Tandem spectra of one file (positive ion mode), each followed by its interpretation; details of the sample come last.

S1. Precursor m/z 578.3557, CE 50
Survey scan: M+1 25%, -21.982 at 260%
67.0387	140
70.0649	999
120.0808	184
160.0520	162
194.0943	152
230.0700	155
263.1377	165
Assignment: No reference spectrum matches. Formula: undetermined. Small ions: 120.0808 C8H10N+, 70.0649 C4H8N+. Commonly read as 120.0808 (phenylalanine immonium), 70.0649 (proline immonium), though other structures fit. Elutes at 200 s.

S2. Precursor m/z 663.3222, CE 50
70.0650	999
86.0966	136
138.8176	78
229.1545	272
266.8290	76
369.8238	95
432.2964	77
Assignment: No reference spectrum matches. Formula: undetermined. Small ions: 86.0966 C5H12N+, 70.0650 C4H8N+. Commonly read as 70.0650 (proline immonium), though other structures fit. Elutes at 253 s.

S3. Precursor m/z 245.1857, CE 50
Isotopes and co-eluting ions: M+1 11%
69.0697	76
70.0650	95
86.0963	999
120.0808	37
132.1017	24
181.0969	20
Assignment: Tentatively H-Leu-Ile-OH, CCC(C)C(NC(=O)C(N)CC(C)C)C(=O)O or a related isomer (C12H24N2O3, [M+H]+). Class: Carboxylic acids and derivatives. Confidence 0.57. Elutes at 269 s.
Assigned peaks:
- 86.0963 C5H12N+ (C7H13NO3 lost)
- 70.0650 C4H8N+ (C8H17NO3 lost)
- 69.0697 C5H9+ (C7H16N2O3 lost)

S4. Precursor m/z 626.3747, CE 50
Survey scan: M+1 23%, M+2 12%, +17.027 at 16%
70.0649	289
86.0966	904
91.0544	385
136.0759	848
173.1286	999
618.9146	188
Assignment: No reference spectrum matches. Candidate ion formulas, none certain: C30H52N5O9+ (score 0.08, explains 90%). Small ions: 173.1286 C8H17N2O2+, 136.0759 C8H10NO+, 91.0544 C7H7+, 86.0966 C5H12N+, 70.0649 C4H8N+. Commonly read as 136.0759 (tyrosine immonium), 91.0544 (benzyl or tropylium), 86.0966 (leucine or isoleucine immonium), though other structures fit. Elutes at 270 s.

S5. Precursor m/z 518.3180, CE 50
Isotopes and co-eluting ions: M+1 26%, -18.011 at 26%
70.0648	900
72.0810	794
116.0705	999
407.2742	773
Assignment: Ion formula probably C23H44N5O8+. Confidence 0.68. Elutes at 397 s.
Assigned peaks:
- 407.2742 C19H39N2O7+ (C4H5N3O lost)
- 116.0705 C5H10NO2+
- 72.0810 C4H10N+
- 70.0648 C4H8N+

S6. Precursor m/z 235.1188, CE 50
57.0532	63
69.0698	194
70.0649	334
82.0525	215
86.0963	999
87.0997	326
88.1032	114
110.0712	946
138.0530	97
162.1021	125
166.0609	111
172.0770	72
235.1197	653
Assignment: Tentatively Cyclo(his-pro), O=C1C(Cc2cnc[nH]2)N=C(O)C2CCCN12 (C11H14N4O2, [M+H]+). Class: Carboxylic acids and derivatives. Confidence 0.55. Elutes at 435 s.
Assigned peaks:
- 235.1197 C11H15N4O2+ precursor
- 166.0609 C7H8N3O2+ (C4H7N lost)
- 162.1021 C9H12N3+ (C2H3NO2 lost)
- 110.0712 C5H8N3+ (C6H7NO2 lost)
- 86.0963 C5H12N+ (C6H3N3O2 lost)
- 70.0649 C4H8N+ (C7H7N3O2 lost)
- 69.0698 C5H9+ (C6H6N4O2 lost)
Chance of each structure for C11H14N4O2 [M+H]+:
- 0.55 Cyclo(his-pro), O=C1C(Cc2cnc[nH]2)N=C(O)C2CCCN12
- 0.45 other

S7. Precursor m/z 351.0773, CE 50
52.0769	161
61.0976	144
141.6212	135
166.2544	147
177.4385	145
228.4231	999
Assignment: The ion is C14H20KN2O4S+. This ion alone may not settle the call. Some main peaks are unassigned, so the spectrum may be mixed. Elutes at 449 s.

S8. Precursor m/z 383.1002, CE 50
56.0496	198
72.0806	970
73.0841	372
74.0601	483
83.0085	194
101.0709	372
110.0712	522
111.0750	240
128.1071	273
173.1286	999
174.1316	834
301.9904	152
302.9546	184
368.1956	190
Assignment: The ion is C18H20KN2O5+. This ion alone may not settle the call. The spectrum may be mixed. Elutes at 449 s.

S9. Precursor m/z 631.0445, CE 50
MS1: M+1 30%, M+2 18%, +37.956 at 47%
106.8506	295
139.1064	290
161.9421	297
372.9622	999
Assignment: Likely inorganic or metal-containing ion. Confidence 0.65. Elutes at 455 s.

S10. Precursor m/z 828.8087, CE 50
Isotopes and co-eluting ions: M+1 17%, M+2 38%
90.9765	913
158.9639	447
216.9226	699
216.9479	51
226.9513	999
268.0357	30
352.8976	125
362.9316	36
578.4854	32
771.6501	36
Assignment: Likely salt cluster ion: C11H11O22ClNa13+. Confidence 0.81. Elutes at 496 s.

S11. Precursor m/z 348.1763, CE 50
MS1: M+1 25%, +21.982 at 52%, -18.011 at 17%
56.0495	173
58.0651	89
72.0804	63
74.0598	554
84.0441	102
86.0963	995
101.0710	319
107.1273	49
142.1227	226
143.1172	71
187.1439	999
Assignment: Tentatively Thr-Ile-Asp, CCC(C)C(NC(=O)C(N)C(C)O)C(=O)NC(CC(=O)O)C(=O)O or a related isomer (C14H25N3O7, [M+H]+). Class: Polypeptides. Confidence 0.59. Elutes at 532 s.
Assigned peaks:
- 187.1439 C9H19N2O2+ (C5H7NO5 lost)
- 143.1172 C7H15N2O+
- 142.1227 C8H16NO+
- 101.0710 C4H9N2O+
- 86.0963 C5H12N+
- 84.0441 C4H6NO+
- 74.0598 C3H8NO+
- 72.0804 C4H10N+
- 58.0651 C3H8N+
- 56.0495 C3H6N+
Chance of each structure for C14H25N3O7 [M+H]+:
- 0.59 Thr-Ile-Asp, CCC(C)C(NC(=O)C(N)C(C)O)C(=O)NC(CC(=O)O)C(=O)O
- 0.03 Thr-Leu-Asp, CC(C)CC(NC(=O)C(N)C(C)O)C(=O)NC(CC(=O)O)C(=O)O
- 0.38 other

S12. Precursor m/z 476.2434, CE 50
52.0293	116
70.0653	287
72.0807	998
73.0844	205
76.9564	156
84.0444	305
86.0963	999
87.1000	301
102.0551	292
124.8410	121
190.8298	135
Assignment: The ion is C20H35N4O9+. Class: Polypeptides. The selected precursor is its M+1 isotope peak. Confidence 0.95. Elutes at 549 s.

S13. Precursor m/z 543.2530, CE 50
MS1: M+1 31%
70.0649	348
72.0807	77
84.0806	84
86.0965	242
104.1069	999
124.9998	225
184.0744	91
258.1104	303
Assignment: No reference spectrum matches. Formula: undetermined. Small ions: 104.1069 C5H14NO+, 86.0965 C5H12N+, 84.0806 C5H10N+, 72.0807 C4H10N+, 70.0649 C4H8N+. Commonly read as 104.1069 (choline), 70.0649 (proline immonium), though other structures fit. Elutes at 599 s.

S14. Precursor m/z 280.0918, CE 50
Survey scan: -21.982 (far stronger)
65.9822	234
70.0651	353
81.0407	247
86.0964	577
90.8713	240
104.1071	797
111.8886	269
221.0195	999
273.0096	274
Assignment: Likely Glycero-3-phosphocholine, C[N+](C)(C)CCOP(=O)([O-])OCC(O)CO (C8H20NO6P, [M+Na]+). Elutes at 603 s.

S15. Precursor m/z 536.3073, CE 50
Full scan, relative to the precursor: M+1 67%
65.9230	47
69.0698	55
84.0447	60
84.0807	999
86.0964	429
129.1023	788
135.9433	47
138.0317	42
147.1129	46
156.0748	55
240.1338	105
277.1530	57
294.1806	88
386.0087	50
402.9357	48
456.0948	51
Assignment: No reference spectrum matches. Formula: undetermined. Small ions: 129.1023 C6H13N2O+, 86.0964 C5H12N+, 84.0807 C5H10N+, 84.0447 C4H6NO+, 69.0698 C5H9+. Commonly read as 86.0964 (leucine or isoleucine immonium), 84.0807 (lysine or pipecolate immonium), though other structures fit. Elutes at 620 s.

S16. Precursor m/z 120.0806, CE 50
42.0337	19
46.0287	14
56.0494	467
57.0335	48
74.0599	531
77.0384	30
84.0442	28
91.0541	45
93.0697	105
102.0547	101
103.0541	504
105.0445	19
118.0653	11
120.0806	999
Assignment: The ion is C8H10N+. Confidence 1.00. The spectrum may be mixed. Elutes at 623 s.
Assigned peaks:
- 120.0806 C8H10N+ precursor
- 103.0541 C8H7+ (NH3 lost)
- 93.0697 C7H9+ (HCN lost)
- 91.0541 C7H7+ (CH3N lost)
- 77.0384 C6H5+ (C2H5N lost)
- 56.0494 C3H6N+ (C5H4 lost)

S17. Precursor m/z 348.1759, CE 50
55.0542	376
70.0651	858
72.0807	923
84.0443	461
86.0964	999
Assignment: Ion formula probably C14H26N3O7+. This spectrum alone may not be enough to confirm it. Confidence 0.84. Elutes at 638 s.
Assigned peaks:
- 86.0964 C5H12N+
- 84.0443 C4H6NO+
- 72.0807 C4H10N+
- 70.0651 C4H8N+
- 55.0542 C4H7+
Chance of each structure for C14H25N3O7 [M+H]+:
- 0.28 Thr-Val-Glu, CC(C)C(NC(=O)C(N)C(C)O)C(=O)NC(CCC(=O)O)C(=O)O
- 0.72 other

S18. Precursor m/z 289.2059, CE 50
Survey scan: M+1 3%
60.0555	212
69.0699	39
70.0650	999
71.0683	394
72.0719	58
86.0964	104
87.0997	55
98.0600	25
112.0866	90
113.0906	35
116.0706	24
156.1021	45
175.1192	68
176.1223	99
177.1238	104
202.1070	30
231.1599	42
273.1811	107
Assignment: Ion C12H26N5O3+, likely [M+H]+ of C12H25N5O3; structure open. Class: Carboxylic acids and derivatives. The selected precursor is its M+1 isotope peak. Confidence 0.88. Elutes at 644 s.

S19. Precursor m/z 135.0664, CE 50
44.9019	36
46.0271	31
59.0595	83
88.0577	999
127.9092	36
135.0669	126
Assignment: Ion formula probably C6H7N4+. Some main peaks are unassigned, so the spectrum may be mixed. Elutes at 658 s.

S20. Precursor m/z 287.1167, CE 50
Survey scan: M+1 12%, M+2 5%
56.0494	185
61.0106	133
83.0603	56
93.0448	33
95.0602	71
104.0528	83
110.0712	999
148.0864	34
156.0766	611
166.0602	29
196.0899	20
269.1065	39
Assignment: [M+H]+ of C11H18N4O3S; probably methionylhistidine, CSCCC(N)C(=O)NC(Cc1cnc[nH]1)C(=O)O or a near isomer. Class: Carboxylic acids and derivatives. Confidence 0.76. Elutes at 661 s.
Assigned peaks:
- 156.0766 C6H10N3O2+ (C5H9NOS lost)
- 110.0712 C5H8N3+ (C6H11NO3S lost)
- 104.0528 C4H10NS+ (C7H9N3O3 lost)
- 95.0602 C5H7N2+ (C6H12N2O3S lost)
- 83.0603 C4H7N2+
- 61.0106 C2H5S+
- 56.0494 C3H6N+
Chance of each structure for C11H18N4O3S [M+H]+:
- 0.76 methionylhistidine, CSCCC(N)C(=O)NC(Cc1cnc[nH]1)C(=O)O
- 0.24 other

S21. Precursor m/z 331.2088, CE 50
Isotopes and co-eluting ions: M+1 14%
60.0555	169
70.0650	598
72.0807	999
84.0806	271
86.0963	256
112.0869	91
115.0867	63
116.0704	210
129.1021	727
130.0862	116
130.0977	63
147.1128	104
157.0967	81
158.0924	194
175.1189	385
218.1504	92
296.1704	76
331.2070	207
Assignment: Tentatively glycylvalylarginine, CC(C)C(NC(=O)CN)C(=O)NC(CCCN=C(N)N)C(=O)O or a related isomer (C13H26N6O4, [M+H]+). Class: Polypeptides. Confidence 0.52. Elutes at 708 s.
Assigned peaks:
- 331.2070 C13H27N6O4+ precursor
- 218.1504 C9H20N3O3+ (C4H7N3O lost)
- 175.1189 C6H15N4O2+ (C7H12N2O2 lost)
- 158.0924 C6H12N3O2+ (C7H15N3O2 lost)
- 157.0967 C7H13N2O2+ (C6H14N4O2 lost)
- 147.1128 C6H15N2O2+ (C7H12N4O2 lost)
- 130.0977 C5H12N3O+
- 130.0862 C6H12NO2+
- 129.1021 C6H13N2O+
- 116.0704 C5H10NO2+
- 115.0867 C5H11N2O+
- 112.0869 C5H10N3+
- 86.0963 C5H12N+
- 84.0806 C5H10N+
- 72.0807 C4H10N+
- 70.0650 C4H8N+
Chance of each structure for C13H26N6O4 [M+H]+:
- 0.52 glycylvalylarginine, CC(C)C(NC(=O)CN)C(=O)NC(CCCN=C(N)N)C(=O)O
- 0.48 other

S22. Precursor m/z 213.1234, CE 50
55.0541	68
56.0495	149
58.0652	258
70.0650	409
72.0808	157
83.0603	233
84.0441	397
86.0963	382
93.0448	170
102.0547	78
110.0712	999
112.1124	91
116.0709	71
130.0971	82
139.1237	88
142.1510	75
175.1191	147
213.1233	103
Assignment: Ion formula probably C10H17N2O3+. This scan alone may not settle the call. Confidence 0.77. The spectrum may be mixed. Elutes at 743 s.
Assigned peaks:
- 213.1233 C10H17N2O3+ precursor
- 139.1237 C8H15N2+ (C2H2O3 lost)
- 116.0709 C5H10NO2+ (C5H7NO lost)
- 112.1124 C7H14N+ (C3H3NO3 lost)
- 102.0547 C4H8NO2+ (C6H9NO lost)
- 93.0448 C5H5N2+ (C5H12O3 lost)
- 86.0963 C5H12N+ (C5H5NO3 lost)
- 84.0441 C4H6NO+ (C6H11NO2 lost)
- 83.0603 C4H7N2+ (C6H10O3 lost)
- 72.0808 C4H10N+ (C6H7NO3 lost)
- 70.0650 C4H8N+ (C6H9NO3 lost)
- 58.0652 C3H8N+ (C7H9NO3 lost)
- 56.0495 C3H6N+ (C7H11NO3 lost)
- 55.0541 C4H7+ (C6H10N2O3 lost)

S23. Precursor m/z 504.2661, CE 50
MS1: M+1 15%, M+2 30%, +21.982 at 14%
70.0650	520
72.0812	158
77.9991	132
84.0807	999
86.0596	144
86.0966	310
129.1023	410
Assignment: The ion is C21H38N5O9+. Class: Polypeptides. This scan alone may not settle the call. Confidence 0.96. Elutes at 773 s.
Assigned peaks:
- 129.1023 C6H13N2O+
- 86.0966 C5H12N+
- 86.0596 C4H8NO+
- 84.0807 C5H10N+
- 72.0812 C4H10N+
- 70.0650 C4H8N+

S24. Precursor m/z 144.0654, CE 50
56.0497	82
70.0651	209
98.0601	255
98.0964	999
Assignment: Ion C6H10NO3+, likely [M+H]+ of C6H9NO3; structure open. Some main peaks are unassigned, so the spectrum may be mixed. The spectrum may be mixed. Elutes at 782 s.

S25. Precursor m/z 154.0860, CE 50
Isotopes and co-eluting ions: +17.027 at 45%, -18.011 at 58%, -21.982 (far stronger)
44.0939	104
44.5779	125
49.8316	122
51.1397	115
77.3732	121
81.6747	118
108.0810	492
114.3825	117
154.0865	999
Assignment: The ion is C8H12NO2+. This scan alone may not settle the call. Elutes at 842 s.

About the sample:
Species: Escherichia coli
Acquired on: Thermo Orbitrap Exploris 240
Time: 0 h
Treatment: untreated growth control
Strain: clinical isolate
Material: culture supernatant
Dataset: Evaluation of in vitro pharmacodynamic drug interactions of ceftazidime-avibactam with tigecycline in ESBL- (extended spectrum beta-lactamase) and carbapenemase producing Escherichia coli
